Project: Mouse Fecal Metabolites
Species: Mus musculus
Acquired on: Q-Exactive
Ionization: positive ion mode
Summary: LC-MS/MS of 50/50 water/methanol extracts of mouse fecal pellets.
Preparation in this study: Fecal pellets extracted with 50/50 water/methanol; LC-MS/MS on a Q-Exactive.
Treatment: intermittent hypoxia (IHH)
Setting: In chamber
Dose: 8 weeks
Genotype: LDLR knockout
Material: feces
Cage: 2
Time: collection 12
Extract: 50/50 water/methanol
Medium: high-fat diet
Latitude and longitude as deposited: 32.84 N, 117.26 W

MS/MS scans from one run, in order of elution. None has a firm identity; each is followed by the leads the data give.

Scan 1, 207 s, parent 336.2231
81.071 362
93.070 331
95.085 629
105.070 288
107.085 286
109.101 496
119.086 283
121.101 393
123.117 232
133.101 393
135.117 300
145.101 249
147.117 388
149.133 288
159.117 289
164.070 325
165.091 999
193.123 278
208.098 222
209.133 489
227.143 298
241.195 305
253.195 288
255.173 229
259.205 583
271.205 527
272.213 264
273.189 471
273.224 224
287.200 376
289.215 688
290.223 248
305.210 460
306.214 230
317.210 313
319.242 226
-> Ion formula probably C20H31O4+. The selected precursor is its M+1 isotope peak.

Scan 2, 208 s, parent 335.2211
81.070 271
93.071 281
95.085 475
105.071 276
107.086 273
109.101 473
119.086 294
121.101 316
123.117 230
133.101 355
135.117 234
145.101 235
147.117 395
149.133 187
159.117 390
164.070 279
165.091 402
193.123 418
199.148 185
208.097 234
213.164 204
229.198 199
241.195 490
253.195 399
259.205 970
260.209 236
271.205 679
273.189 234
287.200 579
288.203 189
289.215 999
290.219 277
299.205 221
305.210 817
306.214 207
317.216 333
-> Ion C20H31O4+, likely [M+H]+ of C20H30O4; structure open.
Peak assignments: 81.070 = C6H9+; 93.071 = C7H9+; 95.085 = C7H11+; 105.071 = C8H9+; 107.086 = C8H11+; 109.101 = C8H13+; 119.086 = C9H11+; 121.101 = C9H13+; 123.117 = C9H15+; 133.101 = C10H13+; 135.117 = C10H15+; 145.101 = C11H13+; 147.117 = C11H15+; 149.133 = C11H17+; 159.117 = C12H15+; 165.091 = C10H13O2+; 193.123 = C12H17O2+; 199.148 = C15H19+; 213.164 = C16H21+; 241.195 = C18H25+; 253.195 = C19H25+; 259.205 = C18H27O+; 271.205 = C19H27O+; 287.200 = C19H27O2+; 289.215 = C19H29O2+; 305.210 = C19H29O3+

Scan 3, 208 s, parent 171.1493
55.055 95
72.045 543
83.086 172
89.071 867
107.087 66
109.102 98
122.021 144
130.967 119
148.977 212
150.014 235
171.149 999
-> [M+H]+ of C9H18N2O; best candidate, uncertain: 3-Cyclohexyl-1,1-dimethylurea, CN(C)C(=O)NC1CCCCC1.
Chance of each structure for C9H18N2O [M+H]+: 3-Cyclohexyl-1,1-dimethylurea, CN(C)C(=O)NC1CCCCC1, p=61%; other, p=39%
Peak assignments: 55.055 = C4H7+; 72.045 = C3H6NO+; 83.086 = C6H11+; 89.071 = C3H9N2O+; 107.087 = C8H11+; 109.102 = C8H13+; 171.149 = C9H19N2O+ (precursor)

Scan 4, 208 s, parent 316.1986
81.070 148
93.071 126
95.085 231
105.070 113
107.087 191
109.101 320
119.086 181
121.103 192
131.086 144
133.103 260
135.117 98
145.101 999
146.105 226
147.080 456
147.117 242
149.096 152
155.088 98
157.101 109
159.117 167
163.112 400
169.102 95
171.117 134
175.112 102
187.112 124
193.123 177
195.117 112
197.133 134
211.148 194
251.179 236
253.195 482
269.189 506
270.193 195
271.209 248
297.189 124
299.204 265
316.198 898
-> Ion formula probably C20H27O3+. The selected precursor is its M+1 isotope peak.

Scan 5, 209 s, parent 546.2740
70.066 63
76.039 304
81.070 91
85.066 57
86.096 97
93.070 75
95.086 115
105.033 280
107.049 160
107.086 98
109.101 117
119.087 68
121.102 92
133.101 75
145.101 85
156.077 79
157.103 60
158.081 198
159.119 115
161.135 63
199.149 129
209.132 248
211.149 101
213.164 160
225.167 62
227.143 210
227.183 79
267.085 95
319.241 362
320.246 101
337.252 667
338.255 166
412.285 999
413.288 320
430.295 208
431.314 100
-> Tentatively CC(CCC(=O)NCC(=O)O)C1CCC2C3C(O)CC4CC(OS(=O)(=O)O)CCC4(C)C3CC(O)C12C or a related isomer (C26H43NO9S, [M+H]+).
Chance of each structure for C26H43NO9S [M+H]+: CC(CCC(=O)NCC(=O)O)C1CCC2C3C(O)CC4CC(OS(=O)(=O)O)CCC4(C)C3CC(O)C12C, p=20%; CC(CCC(=O)NCC(=O)O)C1CCC2C3C(OS(=O)(=O)O)CC4CC(O)CCC4(C)C3CC(O)C12C, p=6%; other, p=74%
Peak assignments: 70.066 = C4H8N+; 76.039 = C2H6NO2+; 81.070 = C6H9+; 85.066 = C5H9O+; 86.096 = C5H12N+; 93.070 = C7H9+; 95.086 = C7H11+; 105.033 = C7H5O+; 107.049 = C7H7O+; 107.086 = C8H11+; 109.101 = C8H13+; 119.087 = C9H11+; 121.102 = C9H13+; 133.101 = C10H13+; 145.101 = C11H13+; 157.103 = C9H17S+; 158.081 = C7H12NO3+; 159.119 = C9H19S+; 161.135 = C9H21S+; 199.149 = C15H19+; 209.132 = C16H17+; 211.149 = C16H19+; 213.164 = C16H21+; 225.167 = C14H25S+; 227.143 = C16H19O+; 227.183 = C14H27S+; 319.241 = C24H31+; 337.252 = C24H33O+; 412.285 = C23H42NO3S+; 430.295 = C23H44NO4S+

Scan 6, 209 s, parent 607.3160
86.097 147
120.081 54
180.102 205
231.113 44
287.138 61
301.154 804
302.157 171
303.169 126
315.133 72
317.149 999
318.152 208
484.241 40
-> Ion C33H43N4O7+, likely [M+H]+ of C33H42N4O7; structure open. Likely class: Tetrapyrroles and derivatives. This scan alone may not settle the call.
Peak assignments: 86.097 = C5H12N+; 120.081 = C8H10N+; 180.102 = C10H14NO2+; 231.113 = C13H15N2O2+; 287.138 = C16H19N2O3+; 301.154 = C17H21N2O3+; 315.133 = C17H19N2O4+; 317.149 = C17H21N2O4+; 484.241 = C26H34N3O6+

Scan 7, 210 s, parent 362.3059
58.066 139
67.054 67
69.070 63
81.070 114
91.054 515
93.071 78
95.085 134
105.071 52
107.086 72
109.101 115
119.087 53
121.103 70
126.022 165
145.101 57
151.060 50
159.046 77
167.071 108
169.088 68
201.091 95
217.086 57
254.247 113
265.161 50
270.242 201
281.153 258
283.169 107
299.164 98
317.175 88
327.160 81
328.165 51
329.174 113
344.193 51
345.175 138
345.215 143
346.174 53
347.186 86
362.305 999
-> Tentatively C[N+](C)(CCCCCCCCCCCCCC(=O)O)Cc1ccccc1 or a related isomer (C23H40NO2, [M]+).
Chance of each structure for C23H40NO2 [M]+: C[N+](C)(CCCCCCCCCCCCCC(=O)O)Cc1ccccc1, p=62%; other, p=38%
Peak assignments: 58.066 = C3H8N+; 67.054 = C5H7+; 69.070 = C5H9+; 81.070 = C6H9+; 91.054 = C7H7+; 93.071 = C7H9+; 95.085 = C7H11+; 105.071 = C8H9+; 107.086 = C8H11+; 109.101 = C8H13+; 119.087 = C9H11+; 121.103 = C9H13+; 145.101 = C11H13+; 254.247 = C16H32NO+; 270.242 = C16H32NO2+; 362.305 = C23H40NO2+ (precursor)

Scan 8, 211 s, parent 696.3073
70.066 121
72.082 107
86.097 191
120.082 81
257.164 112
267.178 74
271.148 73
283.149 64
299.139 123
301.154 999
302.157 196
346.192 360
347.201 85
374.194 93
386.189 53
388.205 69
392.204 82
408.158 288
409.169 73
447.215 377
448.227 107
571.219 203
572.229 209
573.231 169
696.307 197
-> Ion C35H46N5O8S+, likely [M+H]+ of C35H45N5O8S; structure open. Likely class: Tetrapyrroles and derivatives.
Peak assignments: 70.066 = C4H8N+; 72.082 = C4H10N+; 86.097 = C5H12N+; 696.307 = C35H46N5O8S+ (precursor)

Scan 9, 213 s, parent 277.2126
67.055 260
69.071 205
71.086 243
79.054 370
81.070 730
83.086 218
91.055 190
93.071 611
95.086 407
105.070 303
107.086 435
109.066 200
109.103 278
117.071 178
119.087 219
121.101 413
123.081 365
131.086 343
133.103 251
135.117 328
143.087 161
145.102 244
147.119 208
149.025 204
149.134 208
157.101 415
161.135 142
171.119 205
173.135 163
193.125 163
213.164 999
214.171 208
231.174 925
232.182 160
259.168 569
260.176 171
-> Low-mass fragments fit 109.103 C8H13+, 95.086 C7H11+, 83.086 C6H11+, 81.070 C6H9+, 71.086 C5H11+, 69.071 C5H9+, 67.055 C5H7+. Formula: undetermined. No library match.

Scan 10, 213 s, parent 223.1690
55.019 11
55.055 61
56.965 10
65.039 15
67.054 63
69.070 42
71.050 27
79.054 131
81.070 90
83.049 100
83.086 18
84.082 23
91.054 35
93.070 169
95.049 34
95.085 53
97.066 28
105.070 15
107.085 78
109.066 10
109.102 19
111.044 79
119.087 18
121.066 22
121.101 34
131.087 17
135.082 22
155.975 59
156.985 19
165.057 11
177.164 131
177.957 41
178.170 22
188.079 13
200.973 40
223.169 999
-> Losses from the precursor: CH2O2 to 177.164. Low-mass fragments fit 121.101 C9H13+, 109.102 C8H13+, 109.066 C7H9O+, 107.085 C8H11+, 105.070 C8H9+, 93.070 C7H9+, 91.054 C7H7+, 83.086 C6H11+, 81.070 C6H9+, 79.054 C6H7+, 69.070 C5H9+, 67.054 C5H7+, 65.039 C5H5+, 55.055 C4H7+, 55.019 C3H3O+. Commonly read as 91.054 (benzyl or tropylium), though other structures fit. Formula: undetermined. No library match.

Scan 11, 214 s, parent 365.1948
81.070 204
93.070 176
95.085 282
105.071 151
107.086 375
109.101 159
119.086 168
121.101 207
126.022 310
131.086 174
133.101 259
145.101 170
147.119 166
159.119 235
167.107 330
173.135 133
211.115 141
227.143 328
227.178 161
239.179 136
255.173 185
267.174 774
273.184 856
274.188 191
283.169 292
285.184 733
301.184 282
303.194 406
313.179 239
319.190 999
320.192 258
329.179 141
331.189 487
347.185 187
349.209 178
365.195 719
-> Ion C20H29O6+, likely [M+H]+ of C20H28O6; structure open.
Peak assignments: 81.070 = C6H9+; 93.070 = C7H9+; 95.085 = C7H11+; 105.071 = C8H9+; 107.086 = C8H11+; 109.101 = C8H13+; 119.086 = C9H11+; 121.101 = C9H13+; 131.086 = C10H11+; 133.101 = C10H13+; 145.101 = C11H13+; 167.107 = C10H15O2+; 227.143 = C16H19O+; 227.178 = C17H23+; 239.179 = C18H23+; 255.173 = C18H23O+; 267.174 = C19H23O+; 273.184 = C18H25O2+; 283.169 = C19H23O2+; 285.184 = C19H25O2+; 303.194 = C19H27O3+; 319.190 = C19H27O4+; 347.185 = C20H27O5+; 365.195 = C20H29O6+ (precursor)

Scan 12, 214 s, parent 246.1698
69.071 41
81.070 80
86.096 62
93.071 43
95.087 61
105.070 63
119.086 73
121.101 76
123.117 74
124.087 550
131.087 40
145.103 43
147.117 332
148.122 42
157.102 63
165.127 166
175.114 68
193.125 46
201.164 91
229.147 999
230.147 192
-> Ion formula C12H24NO4+; adduct and structure open.

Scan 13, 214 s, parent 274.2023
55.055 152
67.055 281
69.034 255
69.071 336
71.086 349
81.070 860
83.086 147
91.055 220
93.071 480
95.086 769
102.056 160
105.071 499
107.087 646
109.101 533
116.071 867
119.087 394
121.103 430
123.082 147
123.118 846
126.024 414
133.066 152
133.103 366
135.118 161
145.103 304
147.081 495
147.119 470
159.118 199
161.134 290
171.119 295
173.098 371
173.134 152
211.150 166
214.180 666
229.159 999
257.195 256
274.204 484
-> Ion formula probably C14H28NO4+. This scan alone may not settle the call.
Peak assignments: 55.055 = C4H7+; 67.055 = C5H7+; 69.034 = C4H5O+; 69.071 = C5H9+; 71.086 = C5H11+; 81.070 = C6H9+; 83.086 = C6H11+; 91.055 = C7H7+; 93.071 = C7H9+; 95.086 = C7H11+; 105.071 = C8H9+; 107.087 = C8H11+; 109.101 = C8H13+; 121.103 = C9H13+; 123.082 = C8H11O+; 133.066 = C9H9O+; 135.118 = C10H15+; 147.081 = C10H11O+; 159.118 = C12H15+; 173.134 = C13H17+; 214.180 = C12H24NO2+; 274.204 = C14H28NO4+ (precursor)

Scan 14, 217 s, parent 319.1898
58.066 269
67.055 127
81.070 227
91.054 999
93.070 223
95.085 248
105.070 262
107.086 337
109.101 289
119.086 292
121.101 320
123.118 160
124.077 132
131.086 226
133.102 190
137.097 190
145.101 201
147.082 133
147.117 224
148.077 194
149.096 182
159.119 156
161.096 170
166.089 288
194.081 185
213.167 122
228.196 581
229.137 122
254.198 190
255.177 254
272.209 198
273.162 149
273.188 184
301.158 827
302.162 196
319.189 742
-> Ion formula probably C19H27O4+.

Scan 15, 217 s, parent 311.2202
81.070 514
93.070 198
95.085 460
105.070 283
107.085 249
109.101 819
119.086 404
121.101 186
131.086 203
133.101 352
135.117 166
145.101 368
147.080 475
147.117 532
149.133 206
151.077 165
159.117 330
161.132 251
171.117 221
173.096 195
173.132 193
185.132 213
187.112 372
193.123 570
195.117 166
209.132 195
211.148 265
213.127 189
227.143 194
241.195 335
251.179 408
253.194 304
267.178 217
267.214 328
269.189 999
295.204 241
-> Ion formula C18H31O4+; adduct and structure open. This scan alone may not settle the call.
Peak assignments: 81.070 = C6H9+; 93.070 = C7H9+; 95.085 = C7H11+; 105.070 = C8H9+; 107.085 = C8H11+; 109.101 = C8H13+; 119.086 = C9H11+; 121.101 = C9H13+; 131.086 = C10H11+; 133.101 = C10H13+; 135.117 = C10H15+; 145.101 = C11H13+; 147.080 = C10H11O+; 147.117 = C11H15+; 149.133 = C11H17+; 159.117 = C12H15+; 161.132 = C12H17+; 171.117 = C13H15+; 193.123 = C12H17O2+; 195.117 = C15H15+; 209.132 = C16H17+; 211.148 = C16H19+; 213.127 = C15H17O+; 227.143 = C16H19O+

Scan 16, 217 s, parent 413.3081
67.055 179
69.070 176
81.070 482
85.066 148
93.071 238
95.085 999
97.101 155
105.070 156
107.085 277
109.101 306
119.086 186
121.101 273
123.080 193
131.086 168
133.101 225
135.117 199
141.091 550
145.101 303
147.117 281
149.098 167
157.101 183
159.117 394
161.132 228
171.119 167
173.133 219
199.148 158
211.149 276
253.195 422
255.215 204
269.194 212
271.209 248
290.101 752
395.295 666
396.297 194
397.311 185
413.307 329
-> Low-mass fragments fit 173.133 C13H17+, 159.117 C12H15+, 157.101 C12H13+, 147.117 C11H15+, 145.101 C11H13+, 135.117 C10H15+, 133.101 C10H13+, 131.086 C10H11+, 121.101 C9H13+, 119.086 C9H11+, 109.101 C8H13+, 107.085 C8H11+, 105.070 C8H9+, 97.101 C7H13+, 95.085 C7H11+, 93.071 C7H9+, 81.070 C6H9+, 69.070 C5H9+, 67.055 C5H7+. Formula: undetermined. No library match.
